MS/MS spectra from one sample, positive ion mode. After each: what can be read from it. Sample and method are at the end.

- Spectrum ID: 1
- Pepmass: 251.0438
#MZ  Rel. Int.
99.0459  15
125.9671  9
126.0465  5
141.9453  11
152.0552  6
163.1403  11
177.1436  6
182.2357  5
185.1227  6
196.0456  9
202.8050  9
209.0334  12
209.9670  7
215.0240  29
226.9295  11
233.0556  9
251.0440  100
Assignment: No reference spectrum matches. No formula scored well. Mass differences fit 2 H2O to 215.0240, C2H2O to 209.0334. tR 12.9 min. CE 5.

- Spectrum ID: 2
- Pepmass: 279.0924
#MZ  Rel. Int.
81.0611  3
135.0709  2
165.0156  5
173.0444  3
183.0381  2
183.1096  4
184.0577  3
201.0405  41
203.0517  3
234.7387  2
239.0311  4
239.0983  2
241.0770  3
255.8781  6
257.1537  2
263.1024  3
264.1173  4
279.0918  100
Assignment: Composition C18H16OP+; not identified further. tR 13.2 min. CE 5.

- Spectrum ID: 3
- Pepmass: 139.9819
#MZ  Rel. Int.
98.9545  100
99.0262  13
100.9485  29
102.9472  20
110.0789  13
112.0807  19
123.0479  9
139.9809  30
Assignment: Reads as inorganic or metal-containing ion. A better scan would help confirm this. tR 13.0 min. CE 5.

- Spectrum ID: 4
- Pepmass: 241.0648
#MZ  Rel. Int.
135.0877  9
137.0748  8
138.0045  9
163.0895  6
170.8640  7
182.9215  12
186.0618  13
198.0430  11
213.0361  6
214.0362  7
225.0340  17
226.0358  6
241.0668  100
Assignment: Best ion formula, uncertain: C15H13OS+. May be an in-source fragment. tR 13.2 min. CE 5.

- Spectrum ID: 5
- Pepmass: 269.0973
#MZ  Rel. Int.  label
184.0291  8
186.9957  10
203.1724  8
213.0351  5  C13H9OS+
214.0341  7
214.0724  10
215.0866  5
225.0757  5
240.0543  8
240.0610  9
241.0674  44  C15H13OS+
243.0624  4
269.0990  100  precursor
Assignment: [M+H]+ of C17H16OS, probably 2,4-Diethyl-thioxanthen-9-one, CCc1cc(CC)c2sc3ccccc3c(=O)c2c1. tR 13.1 min. CE 5.
Structure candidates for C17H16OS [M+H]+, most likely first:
  2,4-Diethyl-thioxanthen-9-one, CCc1cc(CC)c2sc3ccccc3c(=O)c2c1 (83%)
  none of these (17%)

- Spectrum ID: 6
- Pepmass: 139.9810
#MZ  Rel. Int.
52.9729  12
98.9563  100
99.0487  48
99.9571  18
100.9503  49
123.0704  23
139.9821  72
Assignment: Reads as inorganic or metal-containing ion. A better scan would help confirm this. tR 13.1 min. CE 5.

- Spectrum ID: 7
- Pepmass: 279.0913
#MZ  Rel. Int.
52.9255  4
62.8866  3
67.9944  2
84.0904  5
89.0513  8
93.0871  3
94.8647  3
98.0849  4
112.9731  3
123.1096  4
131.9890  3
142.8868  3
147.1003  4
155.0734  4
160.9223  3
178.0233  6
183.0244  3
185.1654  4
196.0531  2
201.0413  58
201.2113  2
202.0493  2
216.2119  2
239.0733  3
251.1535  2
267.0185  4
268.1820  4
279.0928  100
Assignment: Best ion formula, uncertain: C18H16OP+. tR 13.0 min. CE 5.

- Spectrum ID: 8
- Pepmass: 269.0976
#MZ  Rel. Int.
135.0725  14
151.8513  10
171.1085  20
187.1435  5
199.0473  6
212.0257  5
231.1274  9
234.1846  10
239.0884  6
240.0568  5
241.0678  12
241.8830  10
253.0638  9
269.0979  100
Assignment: Best ion formula, uncertain: C17H17OS+. A better scan would help confirm this. tR 12.7 min. CE 5.

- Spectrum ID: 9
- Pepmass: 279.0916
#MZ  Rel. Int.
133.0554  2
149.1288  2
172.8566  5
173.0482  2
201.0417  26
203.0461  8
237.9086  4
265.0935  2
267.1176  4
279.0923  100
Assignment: Best ion formula, uncertain: C18H16OP+. tR 12.7 min. CE 5.

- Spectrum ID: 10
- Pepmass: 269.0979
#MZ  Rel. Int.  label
184.0256  1
184.0303  1
213.0325  7
214.0319  1
214.0381  1
225.0361  2  C14H9OS+
228.0450  1
240.0570  2
241.0653  16  C15H13OS+
242.0691  4
243.0608  1
254.0714  1
269.0979  100  precursor
Assignment: Tentatively 2,4-Diethyl-thioxanthen-9-one, CCc1cc(CC)c2sc3ccccc3c(=O)c2c1 (C17H16OS, [M+H]+). A better scan would help confirm this. tR 13.3 min. CE 5.
Structure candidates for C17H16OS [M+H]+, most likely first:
  2,4-Diethyl-thioxanthen-9-one, CCc1cc(CC)c2sc3ccccc3c(=O)c2c1 (56%)
  1,4-diethylthioxanthen-9-one, CCc1ccc(CC)c2c(=O)c3ccccc3sc12 (3%)
  none of these (41%)

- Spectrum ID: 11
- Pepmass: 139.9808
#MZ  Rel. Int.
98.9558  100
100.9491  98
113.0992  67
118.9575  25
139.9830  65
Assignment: Reads as inorganic or metal-containing ion. A better scan would help confirm this. tR 13.3 min. CE 5.

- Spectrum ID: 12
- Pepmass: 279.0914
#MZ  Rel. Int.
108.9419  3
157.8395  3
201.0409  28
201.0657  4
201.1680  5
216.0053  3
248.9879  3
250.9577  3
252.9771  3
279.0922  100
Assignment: Best ion formula, uncertain: C18H16OP+. tR 12.9 min. CE 5.

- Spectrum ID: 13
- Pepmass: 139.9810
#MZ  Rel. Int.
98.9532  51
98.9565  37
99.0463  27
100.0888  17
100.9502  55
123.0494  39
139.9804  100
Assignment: Reads as inorganic or metal-containing ion. A better scan would help confirm this. tR 12.8 min. CE 5.

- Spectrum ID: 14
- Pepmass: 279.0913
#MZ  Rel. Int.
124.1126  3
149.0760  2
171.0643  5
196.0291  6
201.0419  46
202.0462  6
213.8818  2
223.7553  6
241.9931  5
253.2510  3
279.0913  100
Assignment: Composition C18H16OP+; not identified further. A better scan would help confirm this. tR 13.1 min. CE 5.

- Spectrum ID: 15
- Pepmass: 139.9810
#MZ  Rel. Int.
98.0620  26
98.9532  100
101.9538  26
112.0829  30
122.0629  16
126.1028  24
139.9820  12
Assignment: Reads as inorganic or metal-containing ion. A better scan would help confirm this. tR 13.1 min. CE 5.

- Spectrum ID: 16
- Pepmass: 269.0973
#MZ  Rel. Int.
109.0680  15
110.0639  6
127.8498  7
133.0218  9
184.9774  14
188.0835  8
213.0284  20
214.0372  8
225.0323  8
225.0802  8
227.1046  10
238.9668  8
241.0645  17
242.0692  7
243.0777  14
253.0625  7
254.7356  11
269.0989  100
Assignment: Best ion formula, uncertain: C17H17OS+. A better scan would help confirm this. tR 13.1 min. CE 5.

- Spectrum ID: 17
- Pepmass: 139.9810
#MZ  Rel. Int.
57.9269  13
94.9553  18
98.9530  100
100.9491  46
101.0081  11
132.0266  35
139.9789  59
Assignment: Reads as inorganic or metal-containing ion. A better scan would help confirm this. tR 12.8 min. CE 5.

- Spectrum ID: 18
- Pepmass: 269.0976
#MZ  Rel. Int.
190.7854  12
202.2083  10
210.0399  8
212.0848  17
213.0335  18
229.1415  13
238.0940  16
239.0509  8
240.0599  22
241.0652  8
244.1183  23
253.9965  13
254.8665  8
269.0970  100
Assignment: Best ion formula, uncertain: C17H17OS+. A better scan would help confirm this. tR 12.9 min. CE 5.

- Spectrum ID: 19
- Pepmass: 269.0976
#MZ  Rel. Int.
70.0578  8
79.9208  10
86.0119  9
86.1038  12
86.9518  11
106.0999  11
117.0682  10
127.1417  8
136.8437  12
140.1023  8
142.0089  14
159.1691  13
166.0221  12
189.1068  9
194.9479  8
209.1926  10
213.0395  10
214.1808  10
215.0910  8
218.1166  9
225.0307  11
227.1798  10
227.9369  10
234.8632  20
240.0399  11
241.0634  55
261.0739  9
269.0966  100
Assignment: Best ion formula, uncertain: C17H17OS+. A better scan would help confirm this. Some main peaks are unassigned, so the spectrum may be mixed. tR 12.7 min. CE 5.

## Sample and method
Mass spectrometer: Waters SYNAPT G2-S
